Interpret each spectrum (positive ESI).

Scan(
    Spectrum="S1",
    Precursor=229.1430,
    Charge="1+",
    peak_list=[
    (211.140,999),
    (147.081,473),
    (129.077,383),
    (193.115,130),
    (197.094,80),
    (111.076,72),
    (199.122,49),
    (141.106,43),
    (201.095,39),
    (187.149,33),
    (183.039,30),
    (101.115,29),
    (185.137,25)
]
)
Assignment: Ion formula C12H21O4+; adduct and structure open. This scan alone may not settle the call. Much of the strong signal is not assigned to this ion. Retention time: 897 s.

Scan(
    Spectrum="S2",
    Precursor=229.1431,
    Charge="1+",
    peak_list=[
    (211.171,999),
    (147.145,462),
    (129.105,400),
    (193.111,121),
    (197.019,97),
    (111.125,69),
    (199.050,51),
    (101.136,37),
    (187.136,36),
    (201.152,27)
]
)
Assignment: Ion formula probably C12H21O4+. This scan alone may not settle the call. Much of the strong signal is not assigned to this ion. Retention time: 898 s.

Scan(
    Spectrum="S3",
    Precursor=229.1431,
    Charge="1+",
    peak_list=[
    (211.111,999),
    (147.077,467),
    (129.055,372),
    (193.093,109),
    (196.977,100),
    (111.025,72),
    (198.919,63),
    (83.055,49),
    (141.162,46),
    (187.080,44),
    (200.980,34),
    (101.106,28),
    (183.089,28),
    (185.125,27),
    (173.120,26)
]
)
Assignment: Ion formula probably C12H21O4+. This scan alone may not settle the call. Much of the strong signal is not assigned to this ion. Retention time: 899 s.

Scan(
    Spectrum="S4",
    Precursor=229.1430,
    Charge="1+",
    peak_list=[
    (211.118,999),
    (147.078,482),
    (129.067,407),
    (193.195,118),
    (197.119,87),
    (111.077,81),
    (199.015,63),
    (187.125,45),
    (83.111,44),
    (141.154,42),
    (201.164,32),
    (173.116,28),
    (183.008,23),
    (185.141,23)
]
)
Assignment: Ion formula probably C12H21O4+. This scan alone may not settle the call. Much of the strong signal is not assigned to this ion. Retention time: 900 s.

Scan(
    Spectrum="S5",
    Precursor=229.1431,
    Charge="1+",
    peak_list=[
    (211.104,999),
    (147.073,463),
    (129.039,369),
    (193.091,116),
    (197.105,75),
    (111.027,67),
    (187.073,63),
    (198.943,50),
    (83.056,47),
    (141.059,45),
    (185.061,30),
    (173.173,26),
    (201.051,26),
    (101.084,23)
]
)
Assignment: Ion formula probably C12H21O4+. This scan alone may not settle the call. Much of the strong signal is not assigned to this ion. Retention time: 901 s.

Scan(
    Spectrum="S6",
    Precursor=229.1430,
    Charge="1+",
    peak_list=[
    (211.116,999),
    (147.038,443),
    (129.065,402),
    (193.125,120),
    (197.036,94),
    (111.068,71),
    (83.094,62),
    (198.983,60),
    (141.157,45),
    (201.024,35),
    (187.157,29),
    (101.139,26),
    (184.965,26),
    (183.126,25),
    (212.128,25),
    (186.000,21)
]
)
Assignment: Ion formula probably C12H21O4+. This scan alone may not settle the call. Much of the strong signal is not assigned to this ion. Retention time: 902 s.

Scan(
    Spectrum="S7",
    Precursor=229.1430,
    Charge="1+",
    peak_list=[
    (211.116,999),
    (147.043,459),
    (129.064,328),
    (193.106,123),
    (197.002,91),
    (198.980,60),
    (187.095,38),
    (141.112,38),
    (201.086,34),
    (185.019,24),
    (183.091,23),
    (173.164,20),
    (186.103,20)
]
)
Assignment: Ion formula probably C12H21O4+. This scan alone may not settle the call. Much of the strong signal is not assigned to this ion. Retention time: 903 s.

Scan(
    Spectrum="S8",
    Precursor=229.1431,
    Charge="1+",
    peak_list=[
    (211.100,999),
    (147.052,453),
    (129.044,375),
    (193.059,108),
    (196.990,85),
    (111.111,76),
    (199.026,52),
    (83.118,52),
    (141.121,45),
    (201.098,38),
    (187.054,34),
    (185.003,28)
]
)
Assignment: Ion formula probably C12H21O4+. This scan alone may not settle the call. Much of the strong signal is not assigned to this ion. Retention time: 904 s.

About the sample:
Organism or sample type: Homo sapiens
MS platform: LTQ Orbitrap Velos (Thermo Scientific)
Preparation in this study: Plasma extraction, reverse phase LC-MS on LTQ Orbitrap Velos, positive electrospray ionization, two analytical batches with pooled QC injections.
Material: maternal plasma
Data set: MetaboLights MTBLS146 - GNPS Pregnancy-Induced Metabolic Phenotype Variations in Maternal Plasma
